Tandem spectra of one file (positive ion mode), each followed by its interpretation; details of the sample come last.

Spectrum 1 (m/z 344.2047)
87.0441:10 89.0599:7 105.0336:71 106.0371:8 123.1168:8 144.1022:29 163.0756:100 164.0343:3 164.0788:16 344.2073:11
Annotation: Best ion formula, uncertain: C15H31NNaO6+. This ion alone may not settle the call. RT = 1.5 min.
Peak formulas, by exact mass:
344.2073: C15H31NNaO6+ precursor
163.0756: C10H11O2+
144.1022: C7H14NO2+
123.1168: C9H15+
105.0336: C7H5O+
89.0599: C4H9O2+
87.0441: C4H7O2+

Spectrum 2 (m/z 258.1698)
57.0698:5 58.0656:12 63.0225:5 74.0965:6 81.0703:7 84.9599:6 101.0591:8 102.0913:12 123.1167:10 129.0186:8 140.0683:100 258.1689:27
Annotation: Ion C13H24NO4+, likely [M+H]+ of C13H23NO4; structure open. Much of the strong signal is not assigned to this ion. RT = 1.5 min

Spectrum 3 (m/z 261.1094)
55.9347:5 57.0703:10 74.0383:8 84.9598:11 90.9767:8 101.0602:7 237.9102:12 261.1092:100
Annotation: Best ion formula, uncertain: C13H18NaO4+. This ion alone may not settle the call. RT = 1.6 min

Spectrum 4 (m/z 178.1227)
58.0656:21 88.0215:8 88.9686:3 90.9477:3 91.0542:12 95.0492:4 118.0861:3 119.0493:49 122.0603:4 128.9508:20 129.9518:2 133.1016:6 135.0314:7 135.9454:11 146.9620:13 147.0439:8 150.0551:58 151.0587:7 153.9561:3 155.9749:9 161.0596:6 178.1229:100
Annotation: Ion C11H16NO+, likely [M+H]+ of C11H15NO; structure open. RT = 1.6 min

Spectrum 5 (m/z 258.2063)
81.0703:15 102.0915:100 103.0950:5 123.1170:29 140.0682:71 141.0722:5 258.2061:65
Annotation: Ion C14H28NO3+, likely [M+H]+ of C14H27NO3; structure open. RT = 1.6 min.
Chance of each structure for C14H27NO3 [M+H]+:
CCC(=O)OC1CC(C)(C)N(CCO)C(C)(C)C1 (in silico) (0.06)
CCOC(=O)C1CC(C)(C)N(CCO)C(C)(C)C1 (0.06)
other (0.88)
Peak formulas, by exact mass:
258.2061: C14H28NO3+ precursor
123.1170: C9H15+
102.0915: C5H12NO+
81.0703: C6H9+

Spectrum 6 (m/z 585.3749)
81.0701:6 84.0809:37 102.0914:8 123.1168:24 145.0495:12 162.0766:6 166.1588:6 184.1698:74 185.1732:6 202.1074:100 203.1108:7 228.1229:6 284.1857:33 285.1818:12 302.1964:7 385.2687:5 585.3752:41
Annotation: Ion C30H53N2O9+, likely [M+H]+ of C30H52N2O9; structure open. A better scan would help confirm this. RT = 1.6 min.
Chance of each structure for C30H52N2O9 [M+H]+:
CC1(C)CC(O)CC(C)(C)N1CCOC(=O)CCC(=O)OC1CC(C)(C)N(CCOC(=O)CCC(=O)O)C(C)(C)C1 (in silico) (0.12)
other (0.88)
Peak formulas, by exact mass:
585.3752: C30H53N2O9+ precursor
385.2687: C20H37N2O5+
302.1964: C15H28NO5+
285.1818: C14H25N2O4+
284.1857: C15H26NO4+
228.1229: C11H18NO4+
202.1074: C9H16NO4+
184.1698: C11H22NO+
166.1588: C11H20N+
162.0766: C6H12NO4+
145.0495: C6H9O4+
123.1168: C9H15+
102.0914: C5H12NO+
84.0809: C5H10N+
81.0701: C6H9+

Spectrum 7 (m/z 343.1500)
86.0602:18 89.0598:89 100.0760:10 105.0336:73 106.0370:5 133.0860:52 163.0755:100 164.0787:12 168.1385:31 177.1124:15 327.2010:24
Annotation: By mass alone: 89.0598 C4H9O2+, 86.0602 C4H8NO+. Often a marker: 89.0598 (polyethylene glycol unit); isomers are possible. Candidate ion formulas, none certain: C15H23N2O7+ (87% of fragment height). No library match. RT = 1.6 min

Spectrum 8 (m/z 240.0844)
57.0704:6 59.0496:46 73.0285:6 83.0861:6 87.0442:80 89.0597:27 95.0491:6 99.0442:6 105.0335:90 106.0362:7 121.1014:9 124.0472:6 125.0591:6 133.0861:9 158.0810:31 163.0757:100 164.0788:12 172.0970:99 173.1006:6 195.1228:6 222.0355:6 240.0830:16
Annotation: Ion C9H15NNaO5+, likely [M+Na]+ of C9H15NO5; structure open. This ion alone may not settle the call. RT = 1.7 min.
Peak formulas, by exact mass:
240.0830: C9H15NNaO5+ precursor
172.0970: C8H14NO3+ (loss of CHNaO2)
158.0810: C7H12NO3+ (loss of C2H3NaO2)
133.0861: C6H13O3+
125.0591: C7H9O2+
105.0335: C7H5O+
99.0442: C5H7O2+
95.0491: C6H7O+
89.0597: C4H9O2+
87.0442: C4H7O2+
83.0861: C6H11+
73.0285: C3H5O2+
59.0496: C3H7O+
57.0704: C4H9+

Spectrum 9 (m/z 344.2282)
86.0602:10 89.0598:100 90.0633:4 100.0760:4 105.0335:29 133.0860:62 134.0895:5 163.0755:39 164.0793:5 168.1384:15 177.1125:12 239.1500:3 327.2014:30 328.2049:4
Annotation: [M+NH4]+ of C14H30O8, probably heptaethylene glycol, OCCOCCOCCOCCOCCOCCOCCO. RT = 1.7 min.
Chance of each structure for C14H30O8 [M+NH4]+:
heptaethylene glycol, OCCOCCOCCOCCOCCOCCOCCO (0.87)
other (0.13)
Peak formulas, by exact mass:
327.2014: C14H31O8+ (loss of NH3)
177.1125: C8H17O4+ (*CCOCCOCCOCCO)
168.1384: C10H18NO+
163.0755: C10H11O2+
133.0860: C6H13O3+ (*CCOCCOCCO)
105.0335: C7H5O+
89.0598: C4H9O2+ (*CCOCCO)

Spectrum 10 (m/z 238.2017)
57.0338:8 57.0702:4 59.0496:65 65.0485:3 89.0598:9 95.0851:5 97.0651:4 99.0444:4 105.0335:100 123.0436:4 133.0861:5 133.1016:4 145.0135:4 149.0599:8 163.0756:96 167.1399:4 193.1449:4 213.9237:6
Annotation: Formula: undetermined. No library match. RT = 1.7 min

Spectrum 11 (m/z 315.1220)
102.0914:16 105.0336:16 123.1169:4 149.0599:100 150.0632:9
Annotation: [M+H]+ of C18H18O5, probably Diethylene glycol dibenzoate, O=C(OCCOCCOC(=O)c1ccccc1)c1ccccc1. RT = 1.7 min.
Chance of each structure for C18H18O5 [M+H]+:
Diethylene glycol dibenzoate, O=C(OCCOCCOC(=O)c1ccccc1)c1ccccc1 (0.84)
other (0.16)
Peak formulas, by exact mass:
149.0599: C9H9O2+ (*CCOC(=O)c1ccccc1)
105.0336: C7H5O+ benzoyl

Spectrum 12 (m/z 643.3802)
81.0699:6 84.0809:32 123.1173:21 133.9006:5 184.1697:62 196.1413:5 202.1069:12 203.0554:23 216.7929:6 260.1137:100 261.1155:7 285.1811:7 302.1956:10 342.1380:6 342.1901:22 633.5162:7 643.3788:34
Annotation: By mass alone: 123.1173 C9H15+, 84.0809 C5H10N+, 81.0699 C6H9+. Often a marker: 84.0809 (lysine or pipecolate immonium); isomers are possible. Formula: undetermined. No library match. RT = 1.7 min

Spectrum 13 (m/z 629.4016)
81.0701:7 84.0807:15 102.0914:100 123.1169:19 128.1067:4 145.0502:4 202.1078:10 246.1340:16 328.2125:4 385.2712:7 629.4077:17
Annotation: Best ion formula, uncertain: C32H57N2O10+. RT = 1.7 min.
Chance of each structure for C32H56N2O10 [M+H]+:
CC1(C)CC(OC(=O)CCC(=O)OCCOC(=O)CCC(=O)OC2CC(C)(C)N(CCO)C(C)(C)C2)CC(C)(C)N1CCO (in silico) (0.14)
other (0.86)
Peak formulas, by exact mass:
629.4077: C32H57N2O10+ precursor
385.2712: C20H37N2O5+
246.1340: C11H20NO5+
202.1078: C9H16NO4+
128.1067: C7H14NO+
123.1169: C9H15+
102.0914: C5H12NO+
84.0807: C5H10N+
81.0701: C6H9+

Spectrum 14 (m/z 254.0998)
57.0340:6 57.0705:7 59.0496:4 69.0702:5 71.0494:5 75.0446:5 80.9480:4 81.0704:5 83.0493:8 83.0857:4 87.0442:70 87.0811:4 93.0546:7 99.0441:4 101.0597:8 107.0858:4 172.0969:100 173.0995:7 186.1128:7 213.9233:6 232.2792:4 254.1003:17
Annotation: [M+Na]+ of C10H17NO5; best candidate, uncertain: 2-[acetyl(2-acetyloxyethyl)amino]ethyl acetate, CC(=O)OCCN(CCOC(C)=O)C(C)=O. RT = 1.7 min.
Chance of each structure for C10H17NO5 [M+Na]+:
2-[acetyl(2-acetyloxyethyl)amino]ethyl acetate, CC(=O)OCCN(CCOC(C)=O)C(C)=O (0.61)
other (0.39)
Peak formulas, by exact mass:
254.1003: C10H17NNaO5+ precursor
186.1128: C9H16NO3+ (loss of CHNaO2)
172.0969: C8H14NO3+ (loss of C2H3NaO2)
101.0597: C5H9O2+
99.0441: C5H7O2+
93.0546: C3H9O3+
87.0811: C5H11O+
87.0442: C4H7O2+
83.0493: C5H7O+
81.0704: C6H9+
75.0446: C3H7O2+
71.0494: C4H7O+
69.0702: C5H9+
59.0496: C3H7O+
57.0705: C4H9+
57.0340: C3H5O+

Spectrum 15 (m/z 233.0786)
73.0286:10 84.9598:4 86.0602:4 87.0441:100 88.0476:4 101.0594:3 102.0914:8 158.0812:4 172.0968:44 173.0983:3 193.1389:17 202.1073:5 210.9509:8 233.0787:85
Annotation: Ion C11H14NaO4+, likely [M+Na]+ of C11H14O4; structure open. A better scan would help confirm this. RT = 1.7 min.
Peak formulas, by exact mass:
233.0787: C11H14NaO4+ precursor
87.0441: C4H7O2+
73.0286: C3H5O2+

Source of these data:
Instrument: Q Exactive
Run type: blank
Method: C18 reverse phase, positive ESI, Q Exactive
